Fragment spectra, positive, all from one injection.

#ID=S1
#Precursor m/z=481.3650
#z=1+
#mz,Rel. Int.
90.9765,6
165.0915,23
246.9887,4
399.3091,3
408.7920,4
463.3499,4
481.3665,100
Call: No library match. Formula candidates: C25H54O6P+, score 0.19. Fragments with one fitting formula: 165.0915 C10H13O2+. Retention 7.7 min.

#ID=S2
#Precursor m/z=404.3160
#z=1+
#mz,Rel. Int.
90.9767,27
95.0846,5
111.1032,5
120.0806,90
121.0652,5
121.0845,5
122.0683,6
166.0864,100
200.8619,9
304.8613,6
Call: [M+H]+ of C25H41NO3; probably Phe-C16:0, CCCCCCCCCCCCCCCC(=O)NC(Cc1ccccc1)C(=O)O or a near isomer. Retention 8.0 min.
Annotated peaks: 166.0864 C9H12NO2+; 121.0652 C8H9O+; 120.0806 C8H10N+; 95.0846 C7H11+
Possible structures for C25H41NO3 [M+H]+ (probability): 0.86 Phe-C16:0, CCCCCCCCCCCCCCCC(=O)NC(Cc1ccccc1)C(=O)O; 0.14 other

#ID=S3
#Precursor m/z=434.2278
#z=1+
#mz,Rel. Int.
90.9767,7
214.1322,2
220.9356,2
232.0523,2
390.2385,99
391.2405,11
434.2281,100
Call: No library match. Formula candidates: C18H38NNaO7P+, score 0.51; C24H37NO2PS+, score 0.12. The first would be C18H38NO7P as [M+Na]+. Precursor loses CO2 to 390.2385. Retention 7.5 min.

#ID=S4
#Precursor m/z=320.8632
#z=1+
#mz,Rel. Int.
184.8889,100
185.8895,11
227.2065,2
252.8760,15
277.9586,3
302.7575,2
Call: Likely inorganic or metal-containing ion. Retention 8.9 min.

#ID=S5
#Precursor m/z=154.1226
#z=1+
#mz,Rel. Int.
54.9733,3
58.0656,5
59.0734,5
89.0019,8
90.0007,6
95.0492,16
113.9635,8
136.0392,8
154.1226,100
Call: Ion formula C9H16NO+; adduct and structure open. Retention 8.4 min.

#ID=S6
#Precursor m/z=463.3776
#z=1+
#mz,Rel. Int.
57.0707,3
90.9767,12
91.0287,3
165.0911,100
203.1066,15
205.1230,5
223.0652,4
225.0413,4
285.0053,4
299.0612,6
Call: Best ion formula, uncertain: C29H51O4+. Retention 7.4 min.
Annotated peaks: 205.1230 C13H17O2+; 203.1066 C13H15O2+; 165.0911 C10H13O2+
Possible structures for C29H50O4 [M+H]+ (probability): 0.37 Cc1c(C)c2c(c(C)c1O)CCC(C)(CCCC(C)CCCC(C)(O)CCCC(C)(C)O)O2; 0.06 CC1=C(C)C(=O)C(CCC(C)(O)CCCC(C)CCCC(C)CCCC(C)CO)=C(C)C1=O; 0.05 CC1=C(C)C(=O)C(CCC(C)(O)CCCC(C)CCCC(C)CCCC(C)(C)O)=C(C)C1=O; 0.05 Cc1c(C)c2c(c(C)c1O)CCC(C)(CCCC(C)CC(O)CC(C)CCCC(C)(C)O)O2; 0.47 other

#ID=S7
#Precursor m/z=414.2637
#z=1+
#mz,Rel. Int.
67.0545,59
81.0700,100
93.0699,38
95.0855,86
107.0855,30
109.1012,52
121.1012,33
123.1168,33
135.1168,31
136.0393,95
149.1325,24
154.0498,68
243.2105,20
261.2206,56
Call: Tentatively the lipid FA 18:3 amide of 5-aminosalicylic acid (C25H35NO4, [M+H]+). Retention 7.3 min.
Annotated peaks: 261.2206 C18H29O+; 243.2105 C18H27+; 154.0498 C7H8NO3+; 149.1325 C11H17+; 136.0393 C7H6NO2+; 135.1168 C10H15+; 123.1168 C9H15+; 121.1012 C9H13+; 109.1012 C8H13+; 107.0855 C8H11+; 95.0855 C7H11+; 93.0699 C7H9+; 81.0700 C6H9+; 67.0545 C5H7+

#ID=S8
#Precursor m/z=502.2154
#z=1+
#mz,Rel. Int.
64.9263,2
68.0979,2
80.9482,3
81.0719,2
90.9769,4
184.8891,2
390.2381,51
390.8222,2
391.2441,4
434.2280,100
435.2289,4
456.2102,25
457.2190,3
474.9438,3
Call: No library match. Formula candidates: C23H33N3NaO8+, score 0.51. The first would be C23H33N3O8 as [M+Na]+. Assuming C23H33N3NaO8+: peaks explained: 456.2102 C22H31N3NaO6+, 434.2280 C22H32N3O6+, 390.2381 C21H32N3O4+. Precursor loses CH2O2 to 456.2102. Retention 7.5 min.

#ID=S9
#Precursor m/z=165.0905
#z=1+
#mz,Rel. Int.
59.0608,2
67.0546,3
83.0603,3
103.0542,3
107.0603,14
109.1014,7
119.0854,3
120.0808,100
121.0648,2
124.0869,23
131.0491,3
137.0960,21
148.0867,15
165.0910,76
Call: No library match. No confident formula. Precursor loses CO to 137.0960. Fragments with one fitting formula: 148.0867 C8H10N3+, 137.0960 C9H13O+, 124.0869 C6H10N3+, 120.0808 C8H10N+, 109.1014 C8H13+, 107.0603 C6H7N2+. Possible markers: 120.0808 (phenylalanine immonium). Retention 7.9 min.

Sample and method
Organism: Homo sapiens
Instrument: Q Exactive
Study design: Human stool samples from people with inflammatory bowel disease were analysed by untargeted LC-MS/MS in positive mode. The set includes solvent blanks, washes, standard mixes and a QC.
Preparation in this study: Stool (about 30 mg) extracted; C18 reversed-phase LC-MS/MS, positive mode, Q Exactive; 5 µL injection.
Method: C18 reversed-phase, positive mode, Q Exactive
Clinical group: inflammatory bowel disease
Material: feces
Project: SEED - Hyperbaric
